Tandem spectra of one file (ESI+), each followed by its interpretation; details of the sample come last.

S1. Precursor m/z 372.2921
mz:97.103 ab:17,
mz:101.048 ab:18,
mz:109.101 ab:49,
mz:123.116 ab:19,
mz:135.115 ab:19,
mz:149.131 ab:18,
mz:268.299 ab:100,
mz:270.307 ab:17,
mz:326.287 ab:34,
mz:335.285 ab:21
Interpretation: Tentative composition C21H42NO2S+. This scan alone may not settle the call. Retention time: 487 s.

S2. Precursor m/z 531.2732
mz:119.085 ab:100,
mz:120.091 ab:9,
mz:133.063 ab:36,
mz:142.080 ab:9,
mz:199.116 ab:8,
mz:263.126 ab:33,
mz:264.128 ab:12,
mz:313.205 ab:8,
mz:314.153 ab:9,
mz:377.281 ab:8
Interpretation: Low-mass fragments fit 119.085 C9H11+. Retention time: 492 s.

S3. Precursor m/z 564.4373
mz:104.108 ab:100 [C5H14NO+],
mz:124.999 ab:12 [C2H6O4P+],
mz:135.115 ab:9 [C10H15+],
mz:184.072 ab:32,
mz:265.253 ab:9 [C18H33O+],
mz:283.262 ab:9 [C18H35O2+],
mz:286.311 ab:9 [C18H40NO+],
mz:307.264 ab:8 [C20H35O2+],
mz:423.384 ab:20 [C27H51O3+],
mz:564.438 ab:31 [C30H63NO6P+ (precursor)]
Interpretation: Probably LPC O-22:1, C30H62NO6P, as [M+H]+. (p = 0.74). Retention time: 502 s.

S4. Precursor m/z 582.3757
mz:155.011 ab:28 [C3H8O5P+],
mz:173.018 ab:10,
mz:184.069 ab:15,
mz:260.050 ab:10,
mz:305.312 ab:12,
mz:323.334 ab:10,
mz:327.224 ab:15,
mz:397.367 ab:100 [C25H49O3+],
mz:398.373 ab:34,
mz:410.362 ab:9 [C25H48NO3+]
Interpretation: Tentative composition C28H57NO9P+. Class: Glycerophospholipids. (p = 0.74). Retention time: 507 s.

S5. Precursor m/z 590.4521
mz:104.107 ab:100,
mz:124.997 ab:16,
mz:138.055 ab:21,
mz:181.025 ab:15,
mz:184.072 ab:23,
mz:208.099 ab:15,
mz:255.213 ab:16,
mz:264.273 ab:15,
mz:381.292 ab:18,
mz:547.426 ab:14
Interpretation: Tentative composition C32H65NO6P+. Retention time: 520 s.

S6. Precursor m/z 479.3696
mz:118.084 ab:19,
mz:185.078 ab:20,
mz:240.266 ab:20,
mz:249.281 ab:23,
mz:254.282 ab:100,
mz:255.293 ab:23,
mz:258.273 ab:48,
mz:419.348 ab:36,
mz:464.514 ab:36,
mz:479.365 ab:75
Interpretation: Losses from the precursor: C2H4O2 to 419.348. Retention time: 521 s.

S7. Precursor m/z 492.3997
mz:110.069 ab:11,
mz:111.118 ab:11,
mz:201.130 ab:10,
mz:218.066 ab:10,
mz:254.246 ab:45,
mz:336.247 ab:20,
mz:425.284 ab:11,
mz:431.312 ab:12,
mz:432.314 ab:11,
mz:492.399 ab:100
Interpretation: Tentative composition C28H55NNaO4+. Another ion of the same compound would help confirm this. Retention time: 535 s.

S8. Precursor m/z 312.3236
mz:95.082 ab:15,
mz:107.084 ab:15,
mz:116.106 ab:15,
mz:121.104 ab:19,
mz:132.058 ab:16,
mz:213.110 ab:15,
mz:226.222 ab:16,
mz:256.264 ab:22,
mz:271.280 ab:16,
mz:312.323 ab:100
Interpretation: Tentative composition C20H42NO+. Retention time: 542 s.

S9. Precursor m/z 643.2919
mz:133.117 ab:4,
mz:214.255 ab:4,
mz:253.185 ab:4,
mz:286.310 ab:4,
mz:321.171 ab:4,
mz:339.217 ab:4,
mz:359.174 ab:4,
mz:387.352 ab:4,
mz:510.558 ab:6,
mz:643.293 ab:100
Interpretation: Tentative composition C33H50NaO7P2+. Another ion of the same compound would help confirm this. Retention time: 549 s.

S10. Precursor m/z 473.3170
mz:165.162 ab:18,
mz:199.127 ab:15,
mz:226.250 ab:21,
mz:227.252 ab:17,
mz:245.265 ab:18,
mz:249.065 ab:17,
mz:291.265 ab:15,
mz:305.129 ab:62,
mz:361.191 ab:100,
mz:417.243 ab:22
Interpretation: No confident match or formula. Retention time: 551 s.

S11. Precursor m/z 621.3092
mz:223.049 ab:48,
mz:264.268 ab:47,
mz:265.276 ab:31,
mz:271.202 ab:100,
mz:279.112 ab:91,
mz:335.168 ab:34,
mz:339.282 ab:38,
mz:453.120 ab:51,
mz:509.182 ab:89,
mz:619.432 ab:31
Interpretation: Tentative composition C33H51O7P2+. This scan alone may not settle the call. Retention time: 552 s.

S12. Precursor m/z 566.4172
mz:124.015 ab:11 [C2H7NO3P+],
mz:155.013 ab:17,
mz:173.135 ab:15,
mz:184.073 ab:13,
mz:265.267 ab:10,
mz:282.320 ab:18,
mz:394.401 ab:11 [C26H52NO+],
mz:425.399 ab:100 [C27H53O3+],
mz:426.405 ab:51,
mz:427.405 ab:10
Interpretation: Tentative composition C29H61NO7P+. Class: Glycerophospholipids. (p = 0.63). Retention time: 556 s.

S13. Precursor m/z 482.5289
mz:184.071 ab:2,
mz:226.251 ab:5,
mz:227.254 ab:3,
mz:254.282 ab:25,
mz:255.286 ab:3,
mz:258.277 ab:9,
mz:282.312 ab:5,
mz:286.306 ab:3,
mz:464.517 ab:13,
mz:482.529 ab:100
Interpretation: Ranked ion formulas (unconfirmed): C32H68NO+ 0.67. If right, neutral C32H67NO, [M+H]+. Under C32H68NO+: peaks explained: 464.517 C32H66N+, 258.277 C16H36NO+, 254.282 C17H36N+, 226.251 C15H32N+. Retention time: 560 s.

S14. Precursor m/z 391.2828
mz:109.076 ab:11,
mz:149.022 ab:100 [C8H5O3+],
mz:150.023 ab:12,
mz:172.168 ab:11,
mz:184.069 ab:10,
mz:262.251 ab:10,
mz:292.110 ab:9,
mz:340.371 ab:10,
mz:365.418 ab:12,
mz:389.383 ab:10
Interpretation: Tentative composition C24H39O4+. (p = 0.69). Retention time: 561 s.

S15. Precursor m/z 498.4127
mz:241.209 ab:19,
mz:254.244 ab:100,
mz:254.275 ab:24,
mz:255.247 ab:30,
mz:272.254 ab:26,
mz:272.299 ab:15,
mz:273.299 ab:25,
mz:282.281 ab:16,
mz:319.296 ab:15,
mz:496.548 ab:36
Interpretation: Not annotated. Retention time: 565 s.

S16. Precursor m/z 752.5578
mz:164.005 ab:17,
mz:184.072 ab:100,
mz:185.076 ab:22,
mz:339.285 ab:8,
mz:361.274 ab:13 [C23H37O3+],
mz:363.285 ab:8 [C23H39O3+],
mz:389.311 ab:7,
mz:573.481 ab:8,
mz:709.376 ab:7,
mz:749.614 ab:8
Interpretation: Tentatively the lipid PE O-38:5 (C43H78NO7P, [M+H]+). (p = 0.65). Retention time: 567 s.

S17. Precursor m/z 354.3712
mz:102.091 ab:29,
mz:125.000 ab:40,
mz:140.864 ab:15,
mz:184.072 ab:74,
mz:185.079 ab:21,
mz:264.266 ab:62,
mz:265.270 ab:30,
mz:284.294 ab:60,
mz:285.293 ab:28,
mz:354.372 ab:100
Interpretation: No annotation. Retention time: 582 s.

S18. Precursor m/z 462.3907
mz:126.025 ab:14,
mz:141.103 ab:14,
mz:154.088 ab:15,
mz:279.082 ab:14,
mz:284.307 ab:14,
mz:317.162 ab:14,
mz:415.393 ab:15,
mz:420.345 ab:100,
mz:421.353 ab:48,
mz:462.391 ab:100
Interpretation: Ranked ion formulas (unconfirmed): C29H52NO3+ 0.55. If right, neutral C29H51NO3, [M+H]+. Losses from the precursor: C3H6 to 420.345. Retention time: 596 s.

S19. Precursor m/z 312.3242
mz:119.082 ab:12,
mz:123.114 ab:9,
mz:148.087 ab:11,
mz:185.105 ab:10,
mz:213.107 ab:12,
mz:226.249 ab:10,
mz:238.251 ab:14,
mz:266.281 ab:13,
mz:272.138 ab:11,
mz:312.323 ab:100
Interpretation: Tentative composition C20H42NO+. Retention time: 596 s.

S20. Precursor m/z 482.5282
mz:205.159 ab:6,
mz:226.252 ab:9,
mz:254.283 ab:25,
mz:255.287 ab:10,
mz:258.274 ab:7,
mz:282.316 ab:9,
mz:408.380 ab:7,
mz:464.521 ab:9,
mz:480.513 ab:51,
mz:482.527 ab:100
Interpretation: Tentative composition C32H68NO+. This scan alone may not settle the call. Retention time: 598 s.

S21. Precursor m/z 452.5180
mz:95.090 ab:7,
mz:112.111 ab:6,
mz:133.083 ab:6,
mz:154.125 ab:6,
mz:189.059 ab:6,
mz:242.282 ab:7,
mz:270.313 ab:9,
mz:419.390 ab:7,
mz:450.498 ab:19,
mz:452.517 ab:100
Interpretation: Tentative composition C31H66N+. This scan alone may not settle the call. Retention time: 598 s.

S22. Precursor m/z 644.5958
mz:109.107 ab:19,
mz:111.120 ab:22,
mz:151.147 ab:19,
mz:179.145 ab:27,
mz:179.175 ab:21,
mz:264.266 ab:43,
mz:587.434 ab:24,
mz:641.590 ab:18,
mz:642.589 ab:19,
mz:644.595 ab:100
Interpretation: Tentative composition C40H79NNaO3+. Another ion of the same compound would help confirm this. Retention time: 605 s.

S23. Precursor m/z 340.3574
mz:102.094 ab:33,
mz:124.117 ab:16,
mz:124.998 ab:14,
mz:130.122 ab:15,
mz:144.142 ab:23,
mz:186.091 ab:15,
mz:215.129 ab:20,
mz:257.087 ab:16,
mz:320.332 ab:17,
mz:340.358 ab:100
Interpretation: Tentative composition C22H46NO+. This scan alone may not settle the call. Some main peaks are unassigned, so the spectrum may be mixed. Retention time: 607 s.

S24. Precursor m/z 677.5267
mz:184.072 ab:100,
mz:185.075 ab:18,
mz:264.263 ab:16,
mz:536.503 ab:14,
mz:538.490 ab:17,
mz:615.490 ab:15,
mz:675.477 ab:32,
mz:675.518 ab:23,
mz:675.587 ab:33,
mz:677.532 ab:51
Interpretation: Unassigned. Retention time: 610 s.

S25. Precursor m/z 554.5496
mz:270.277 ab:63 [C17H36NO+],
mz:271.283 ab:10,
mz:298.310 ab:10 [C19H40NO+],
mz:311.293 ab:74 [C20H39O2+],
mz:312.294 ab:22,
mz:372.345 ab:20 [C22H46NO3+],
mz:375.356 ab:12,
mz:492.549 ab:17 [C34H70N+ (CH2O3 lost)],
mz:552.608 ab:18,
mz:554.547 ab:100 [C35H72NO3+ (precursor)]
Interpretation: Tentative composition C35H72NO3+. (p = 0.54). Retention time: 611 s.

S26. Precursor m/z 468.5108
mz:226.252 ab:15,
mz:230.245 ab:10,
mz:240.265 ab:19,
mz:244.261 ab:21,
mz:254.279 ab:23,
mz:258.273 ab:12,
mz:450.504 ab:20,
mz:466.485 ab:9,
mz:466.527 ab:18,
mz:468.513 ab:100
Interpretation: Tentative composition C31H66NO+. Retention time: 615 s.

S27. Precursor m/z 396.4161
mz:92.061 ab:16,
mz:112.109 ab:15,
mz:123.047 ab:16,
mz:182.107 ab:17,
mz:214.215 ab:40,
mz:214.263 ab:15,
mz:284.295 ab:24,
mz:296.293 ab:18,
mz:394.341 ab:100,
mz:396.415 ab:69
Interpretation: Tentative composition C26H54NO+. This scan alone may not settle the call. Some main peaks are unassigned, so the spectrum may be mixed. Retention time: 617 s.

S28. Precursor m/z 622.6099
mz:121.100 ab:9 [C9H13+],
mz:250.250 ab:10,
mz:252.265 ab:11,
mz:264.266 ab:100 [C18H34N+],
mz:265.272 ab:17,
mz:282.274 ab:20,
mz:283.281 ab:7,
mz:292.299 ab:7 [C20H38N+],
mz:323.144 ab:8,
mz:619.443 ab:7
Interpretation: Ion C40H80NO3+, likely [M+H]+ of C40H79NO3; structure open. Class: Sphingolipids. (p = 0.94). Retention time: 617 s.

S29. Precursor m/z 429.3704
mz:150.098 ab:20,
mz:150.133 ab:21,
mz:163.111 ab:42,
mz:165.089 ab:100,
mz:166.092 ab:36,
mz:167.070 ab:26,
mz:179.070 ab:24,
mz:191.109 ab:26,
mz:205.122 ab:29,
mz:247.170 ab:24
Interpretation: Tentative composition C29H49O2+. Some main peaks are unassigned, so the spectrum may be mixed. Retention time: 618 s.

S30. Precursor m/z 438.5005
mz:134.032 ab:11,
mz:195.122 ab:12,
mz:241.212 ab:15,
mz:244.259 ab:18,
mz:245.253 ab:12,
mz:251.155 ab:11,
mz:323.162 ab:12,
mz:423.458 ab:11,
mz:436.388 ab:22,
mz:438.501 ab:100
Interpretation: Tentative composition C30H64N+. This scan alone may not settle the call. Some main peaks are unassigned, so the spectrum may be mixed. Retention time: 619 s.

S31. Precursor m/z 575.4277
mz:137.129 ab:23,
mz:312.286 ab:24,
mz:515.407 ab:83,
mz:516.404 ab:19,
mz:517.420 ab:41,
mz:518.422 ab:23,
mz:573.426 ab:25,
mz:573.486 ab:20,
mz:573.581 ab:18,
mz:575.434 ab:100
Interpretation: Losses from the precursor: C2H4O2 to 515.407. Retention time: 625 s.

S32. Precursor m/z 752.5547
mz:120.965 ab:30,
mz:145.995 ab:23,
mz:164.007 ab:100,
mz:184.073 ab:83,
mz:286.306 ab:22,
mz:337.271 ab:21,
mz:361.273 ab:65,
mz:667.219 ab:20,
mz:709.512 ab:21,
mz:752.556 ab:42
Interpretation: Tentative composition C43H79NO7P+. Retention time: 627 s.

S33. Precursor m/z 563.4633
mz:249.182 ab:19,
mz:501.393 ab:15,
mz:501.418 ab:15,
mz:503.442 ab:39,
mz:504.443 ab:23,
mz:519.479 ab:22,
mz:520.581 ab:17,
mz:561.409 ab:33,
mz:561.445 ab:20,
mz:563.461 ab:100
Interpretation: Tentative composition C35H63O5+. Retention time: 629 s.

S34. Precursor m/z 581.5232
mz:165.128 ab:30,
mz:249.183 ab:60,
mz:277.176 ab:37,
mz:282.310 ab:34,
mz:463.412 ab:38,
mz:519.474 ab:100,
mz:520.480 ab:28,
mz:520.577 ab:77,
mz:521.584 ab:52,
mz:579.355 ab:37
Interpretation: Low-mass fragments fit 165.128 C11H17O+. Retention time: 629 s.

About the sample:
Source: Homo sapiens
Acquired on: maXis
Treatment: culture in medium at set pH
Material: cystic fibrosis sputum
Dose: pH 7
Clinical group: cystic fibrosis
Title: WinCF pH Experiment Dec 2015
